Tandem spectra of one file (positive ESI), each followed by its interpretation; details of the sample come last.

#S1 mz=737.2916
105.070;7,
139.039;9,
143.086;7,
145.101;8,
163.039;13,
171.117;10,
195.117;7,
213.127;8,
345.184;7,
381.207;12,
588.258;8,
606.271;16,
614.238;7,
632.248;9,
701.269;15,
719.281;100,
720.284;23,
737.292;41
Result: Mass differences fit H2O to 719.281, 2 H2O to 701.269. Ranked ion formulas (unconfirmed): C36H44F3N2O11+, score 0.56; C38H45N2O13+, score 0.38. If right, neutral C36H43F3N2O11, [M+H]+. Assuming C36H44F3N2O11+: peaks explained: 719.281 C36H42F3N2O10+, 701.269 C36H40F3N2O9+, 213.127 C15H17O+, 195.117 C15H15+, 171.117 C13H15+, 163.039 C9H7O3+, 145.101 C11H13+, 143.086 C11H11+, 139.039 C7H7O3+, 105.070 C8H9+. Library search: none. Retention time: 4.9 min.

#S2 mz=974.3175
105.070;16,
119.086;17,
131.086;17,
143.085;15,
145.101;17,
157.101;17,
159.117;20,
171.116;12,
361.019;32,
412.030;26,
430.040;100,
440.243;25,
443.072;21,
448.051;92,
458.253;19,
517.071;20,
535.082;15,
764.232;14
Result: By mass alone: 171.116 C13H15+, 159.117 C12H15+, 157.101 C12H13+, 145.101 C11H13+, 143.085 C11H11+, 131.086 C10H11+, 119.086 C9H11+, 105.070 C8H9+. No confident formula. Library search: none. Retention time: 4.9 min.

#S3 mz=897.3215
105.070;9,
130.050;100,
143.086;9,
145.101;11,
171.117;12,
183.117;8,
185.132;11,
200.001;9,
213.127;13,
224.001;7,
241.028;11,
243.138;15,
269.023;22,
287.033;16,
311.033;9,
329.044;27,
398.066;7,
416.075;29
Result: By mass alone: 171.117 C13H15+, 145.101 C11H13+, 143.086 C11H11+, 130.050 C5H8NO3+, 105.070 C8H9+. No confident formula. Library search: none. Retention time: 4.9 min.

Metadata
Organism or sample type: Streptomyces sp.
MS platform: Q Exactive
Sample: time: 14 days; material: culture extract; medium: ISP-2 agar; extract: methanol; method: C18 reversed phase, positive mode DDA, Q Exactive
Title: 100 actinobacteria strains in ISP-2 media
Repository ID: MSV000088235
